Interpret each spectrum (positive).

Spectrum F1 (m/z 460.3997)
81.0700[100%] C6H9+,
71.0858[93%] C5H11+,
123.1168[71%] C9H15+,
277.2158[69%],
67.0546[53%] C5H7+,
57.0704[50%] C4H9+,
195.1381[49%] C12H19O2+,
189.1125[46%] C9H17O4+,
125.0961[43%] C8H13O+,
97.1013[40%] C7H13+,
173.1174[39%] C9H17O3+,
141.1275[38%] C9H17O+,
149.1323[30%] C11H17+,
83.0857[30%] C6H11+,
99.0804[29%] C6H11O+,
69.0702[26%] C5H9+,
95.0856[25%] C7H11+,
109.1014[23%] C8H13+,
151.1121[22%] C10H15O+,
107.0854[21%] C8H11+,
119.0857[20%] C9H11+,
135.1173[18%] C10H15+
Call: Best ion formula, uncertain: C26H54NO5+. Another ion of the same compound would help confirm this. Observed at 305 s.

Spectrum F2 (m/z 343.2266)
343.2271[100%] C22H31O3+ precursor,
233.1535[21%] C15H21O2+,
80.9480[12%],
57.0703[4%] C4H9+,
299.2361[3%] C21H31O+,
163.0757[3%] C10H11O2+,
81.0700[3%] C6H9+,
69.0703[3%] C5H9+,
121.1014[3%] C9H13+,
145.1023[2%] C11H13+,
105.9782[2%],
260.0795[2%],
73.0136[2%],
74.0708[2%]
Call: Best ion formula, uncertain: C22H31O3+. May be an in-source fragment. Observed at 306 s.

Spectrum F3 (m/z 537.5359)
282.2784[100%] C18H36NO+,
281.2949[30%] C18H37N2+,
299.3050[23%] C18H39N2O+,
283.2819[11%],
537.5358[6%] C34H69N2O2+ precursor,
80.9481[4%]
Call: Tentatively N-[2-(hexadecanoylamino)ethyl]hexadecanamide, CCCCCCCCCCCCCCCC(=O)NCCNC(=O)CCCCCCCCCCCCCCC or a related isomer (C34H68N2O2, [M+H]+). Likely class: Fatty Acyls. Observed at 307 s.
Chance of each structure for C34H68N2O2 [M+H]+: N-[2-(hexadecanoylamino)ethyl]hexadecanamide, CCCCCCCCCCCCCCCC(=O)NCCNC(=O)CCCCCCCCCCCCCCC (0.68) | other (0.32)

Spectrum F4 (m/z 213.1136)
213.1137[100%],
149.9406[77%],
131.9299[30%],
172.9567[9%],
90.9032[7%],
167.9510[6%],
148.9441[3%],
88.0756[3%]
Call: Likely inorganic or metal-containing ion. Observed at 307 s.

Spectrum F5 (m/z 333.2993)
89.0598[100%],
151.0965[58%] C6H15O4+,
91.0543[12%] C7H7+,
133.0858[11%],
57.0703[8%] C4H9+,
240.2684[7%],
71.0858[6%] C5H11+,
85.1014[6%] C6H13+,
107.0703[6%] C4H11O3+,
80.9480[5%],
58.0657[4%],
109.1014[2%]
Call: Tentatively 2-[2-(2-tridecoxyethoxy)ethoxy]ethanol, CCCCCCCCCCCCCOCCOCCOCCO or a related isomer (C19H40O4, [M+H]+). Observed at 308 s.
Chance of each structure for C19H40O4 [M+H]+: 2-[2-(2-tridecoxyethoxy)ethoxy]ethanol, CCCCCCCCCCCCCOCCOCCOCCO (0.61) | 2-[2-[2-(11-methyldodecoxy)ethoxy]ethoxy]ethanol, CC(C)CCCCCCCCCCOCCOCCOCCO (0.04) | other (0.35)

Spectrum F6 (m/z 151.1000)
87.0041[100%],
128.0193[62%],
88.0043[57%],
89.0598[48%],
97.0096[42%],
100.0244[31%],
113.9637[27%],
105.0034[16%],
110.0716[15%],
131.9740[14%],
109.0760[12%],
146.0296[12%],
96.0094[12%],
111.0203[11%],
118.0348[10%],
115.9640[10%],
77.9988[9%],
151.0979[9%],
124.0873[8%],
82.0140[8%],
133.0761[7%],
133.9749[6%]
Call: No formula scored well. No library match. Observed at 308 s.

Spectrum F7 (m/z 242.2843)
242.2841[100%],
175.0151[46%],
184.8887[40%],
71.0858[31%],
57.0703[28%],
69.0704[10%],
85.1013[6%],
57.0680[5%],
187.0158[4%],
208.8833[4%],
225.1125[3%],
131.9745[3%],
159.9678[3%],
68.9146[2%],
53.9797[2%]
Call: Composition C16H36N+; not identified further. Observed at 308 s.

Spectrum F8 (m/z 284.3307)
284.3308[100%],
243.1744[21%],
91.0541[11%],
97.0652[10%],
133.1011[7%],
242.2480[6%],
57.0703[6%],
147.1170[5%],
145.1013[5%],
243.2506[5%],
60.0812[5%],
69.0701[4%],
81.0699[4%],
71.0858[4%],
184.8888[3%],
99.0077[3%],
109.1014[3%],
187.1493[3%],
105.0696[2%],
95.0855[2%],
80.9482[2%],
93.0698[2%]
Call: Composition C19H42N+; not identified further. This scan alone may not settle the call. Observed at 309 s.

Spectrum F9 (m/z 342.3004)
86.0965[100%] C5H12N+,
132.1020[56%] C6H14NO2+,
80.9479[42%],
95.0857[13%] C7H11+,
57.0704[7%] C4H9+,
72.0811[7%] C4H10N+,
301.2565[7%],
71.0859[6%] C5H11+,
109.1013[5%] C8H13+,
97.1012[5%] C7H13+,
83.0856[5%] C6H11+,
69.0703[5%] C5H9+,
300.2869[4%],
87.1000[4%],
81.0701[4%],
163.0744[4%],
312.9433[4%],
85.1017[4%],
265.7885[4%],
132.0443[4%],
135.1168[4%],
222.1689[3%]
Call: Tentatively Leu-C14:0, CCCCCCCCCCCCCC(=O)NC(CC(C)C)C(=O)O or a related isomer (C20H39NO3, [M+H]+). Likely class: Carboxylic acids and derivatives. Observed at 310 s.

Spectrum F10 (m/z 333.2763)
333.2762[100%] C20H38NaO2+ precursor,
89.0598[57%],
57.0704[23%] C4H9+,
91.0543[21%] C7H7+,
151.0965[19%],
71.0858[14%] C5H11+,
85.1012[11%] C6H13+,
240.2684[9%],
58.0656[9%],
133.0857[9%],
175.0570[2%],
241.2718[2%],
107.0703[2%],
95.0857[2%],
73.0286[2%],
80.9477[2%],
59.0497[2%],
97.1012[2%],
245.1374[2%],
274.3326[2%],
194.7710[2%],
266.3196[1%]
Call: Ion C20H38NaO2+, likely [M+Na]+ of C20H38O2; structure open. Another ion of the same compound would help confirm this. Observed at 313 s.

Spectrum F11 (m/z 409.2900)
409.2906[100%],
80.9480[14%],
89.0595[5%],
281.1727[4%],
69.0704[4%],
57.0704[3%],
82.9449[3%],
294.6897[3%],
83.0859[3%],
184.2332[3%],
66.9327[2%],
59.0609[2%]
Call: Fragments with one fitting formula: 89.0595 C4H9O2+, 83.0859 C6H11+, 69.0704 C5H9+, 59.0609 C2H7N2+, 57.0704 C4H9+. No formula scored well. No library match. Observed at 313 s.

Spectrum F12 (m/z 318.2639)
189.1124[100%] C9H17O4+,
125.0963[68%] C8H13O+,
245.1749[59%] C13H25O4+,
97.1013[34%] C7H13+,
171.1017[22%] C9H15O3+,
153.0912[17%] C9H13O2+,
143.1069[14%] C8H15O2+,
107.0856[14%] C8H11+,
135.0806[12%] C9H11O+,
83.0857[8%] C6H11+,
301.2370[5%] C17H33O4+,
190.1157[5%],
246.1784[4%],
55.0547[4%] C4H7+,
93.0700[3%],
67.0547[3%],
69.0339[3%],
79.0546[2%],
57.0704[2%],
81.0701[2%],
126.0997[2%],
227.1638[2%]
Call: Tentatively Dibutyl nonanedioate, CCCCOC(=O)CCCCCCCC(=O)OCCCC or a related isomer (C17H32O4, [M+NH4]+). Likely class: Fatty Acyls. Observed at 314 s.
Chance of each structure for C17H32O4 [M+NH4]+: Dibutyl nonanedioate, CCCCOC(=O)CCCCCCCC(=O)OCCCC (0.49) | other (0.51)

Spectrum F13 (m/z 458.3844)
157.1226[100%] C9H17O2+,
293.2104[78%],
211.1333[74%] C12H19O3+,
173.1177[35%] C9H17O3+,
57.0704[31%] C4H9+,
71.0859[30%] C5H11+,
139.1119[26%] C9H15O+,
193.1223[26%] C12H17O2+,
109.1014[19%] C8H13+,
69.0703[17%] C5H9+,
151.1120[17%] C10H15O+,
155.1066[16%] C9H15O2+,
80.9481[15%],
121.1019[14%] C9H13+,
67.0549[14%] C5H7+,
83.0860[13%] C6H11+,
95.0496[11%] C6H7O+,
81.0704[10%] C6H9+,
81.0340[10%] C5H5O+,
275.2015[10%],
294.2150[9%],
99.0808[5%] C6H11O+
Call: Best ion formula, uncertain: C26H52NO5+. This scan alone may not settle the call. Observed at 315 s.

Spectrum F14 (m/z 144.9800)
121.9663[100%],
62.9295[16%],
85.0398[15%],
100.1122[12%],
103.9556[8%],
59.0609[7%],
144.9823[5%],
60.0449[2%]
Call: Likely inorganic or metal-containing ion. This scan alone may not settle the call. Observed at 316 s.

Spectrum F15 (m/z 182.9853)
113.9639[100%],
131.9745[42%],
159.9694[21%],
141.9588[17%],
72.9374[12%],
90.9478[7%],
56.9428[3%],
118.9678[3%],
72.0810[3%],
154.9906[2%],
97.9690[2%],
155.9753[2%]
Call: Likely inorganic or metal-containing ion. Observed at 316 s.

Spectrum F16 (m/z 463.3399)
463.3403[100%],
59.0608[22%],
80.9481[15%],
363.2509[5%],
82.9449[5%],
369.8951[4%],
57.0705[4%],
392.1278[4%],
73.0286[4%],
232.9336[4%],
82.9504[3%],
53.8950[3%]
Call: Best ion formula, uncertain: C28H47O5+. This scan alone may not settle the call. Observed at 316 s.

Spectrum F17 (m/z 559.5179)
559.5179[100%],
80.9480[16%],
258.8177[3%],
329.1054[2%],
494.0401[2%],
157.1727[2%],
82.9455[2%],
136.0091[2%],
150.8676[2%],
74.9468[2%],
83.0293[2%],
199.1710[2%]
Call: Likely inorganic or metal-containing ion. This scan alone may not settle the call. Observed at 317 s.

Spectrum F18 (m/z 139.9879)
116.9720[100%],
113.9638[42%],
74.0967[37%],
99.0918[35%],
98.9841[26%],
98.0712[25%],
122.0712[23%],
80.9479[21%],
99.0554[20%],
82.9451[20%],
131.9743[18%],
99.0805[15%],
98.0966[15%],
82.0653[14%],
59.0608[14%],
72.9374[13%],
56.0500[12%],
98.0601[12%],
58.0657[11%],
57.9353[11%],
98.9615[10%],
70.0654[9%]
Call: Likely inorganic or metal-containing ion. This scan alone may not settle the call. Observed at 317 s.

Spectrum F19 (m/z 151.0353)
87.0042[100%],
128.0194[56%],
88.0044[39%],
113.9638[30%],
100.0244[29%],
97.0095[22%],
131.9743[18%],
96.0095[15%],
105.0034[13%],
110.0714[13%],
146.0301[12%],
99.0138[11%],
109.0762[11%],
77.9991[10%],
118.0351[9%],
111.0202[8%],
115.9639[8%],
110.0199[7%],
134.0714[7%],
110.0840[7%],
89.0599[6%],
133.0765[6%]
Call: Reads as magnesium adduct ion (MgC5H7N2O2+). Observed at 317 s.

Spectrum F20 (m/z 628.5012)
89.0599[100%] C4H9O2+,
133.0860[70%] C6H13O3+,
177.1123[19%] C8H17O4+,
80.9481[14%],
415.2551[7%] C18H39O10+,
566.3890[3%],
610.4504[3%],
82.9453[3%],
62.9222[3%],
54.0623[3%],
56.0677[2%],
57.0706[2%],
59.9821[2%],
50.9522[2%]
Call: Tentatively CCCCCCCCCCCCCCOCCOCCOCCOCCOCCOCCOCCOCCOCCO or a related isomer (C32H66O10, [M+NH4]+). Likely class: Organooxygen compounds. Observed at 319 s.
Chance of each structure for C32H66O10 [M+NH4]+: CCCCCCCCCCCCCCOCCOCCOCCOCCOCCOCCOCCOCCOCCO (0.65) | other (0.35)

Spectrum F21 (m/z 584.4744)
89.0598[100%] C4H9O2+,
133.0861[68%] C6H13O3+,
371.2279[26%] C16H35O9+,
177.1121[25%] C8H17O4+,
283.2823[8%],
87.0441[4%],
282.2779[4%],
80.9479[3%],
73.0289[3%],
539.5397[2%],
283.1762[2%],
71.0861[2%],
580.8783[2%],
57.0704[2%]
Call: Tentatively CCCCCCCCCCCCCCOCCOCCOCCOCCOCCOCCOCCOCCO or a related isomer (C30H62O9, [M+NH4]+). Observed at 320 s.
Chance of each structure for C30H62O9 [M+NH4]+: CCCCCCCCCCCCCCOCCOCCOCCOCCOCCOCCOCCOCCO (0.61) | other (0.39)

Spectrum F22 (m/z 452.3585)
89.0598[100%] C4H9O2+,
133.0860[62%] C6H13O3+,
239.1497[56%] C10H23O6+,
80.9481[40%],
73.0286[36%] C3H5O2+,
57.0704[27%] C4H9+,
71.0859[20%] C5H11+,
101.0709[19%],
85.1015[19%] C6H13+,
177.1118[8%] C8H17O4+,
242.8482[8%],
82.9450[7%],
184.8889[6%],
155.0710[6%] C8H11O3+,
407.3364[6%] C22H47O6+,
107.0702[6%] C4H11O3+,
151.1798[5%],
403.4354[5%],
108.1495[5%],
90.8853[5%],
73.0020[4%]
Call: Ion C23H50NO7+, likely [M+NH4]+ of C23H46O7; structure open. Likely class: Carboxylic acids and derivatives. Observed at 320 s.
Chance of each structure for C23H46O7 [M+NH4]+: CCCCCCCCCCCCOCCOCCOCCOCCOCCOC=O (in silico) (0.09) | C=CCCCCCCCCCOCCOCCOCCOCCOCCOCCO (0.07) | other (0.84)

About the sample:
Source given for the study: environmental samples
Instrument: Q Exactive
Preparation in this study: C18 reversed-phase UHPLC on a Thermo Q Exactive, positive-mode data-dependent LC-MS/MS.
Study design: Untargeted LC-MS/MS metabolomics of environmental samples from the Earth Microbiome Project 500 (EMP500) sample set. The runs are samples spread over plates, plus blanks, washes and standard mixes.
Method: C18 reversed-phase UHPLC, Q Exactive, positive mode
Project: EMP 500 Metabolomics
Repository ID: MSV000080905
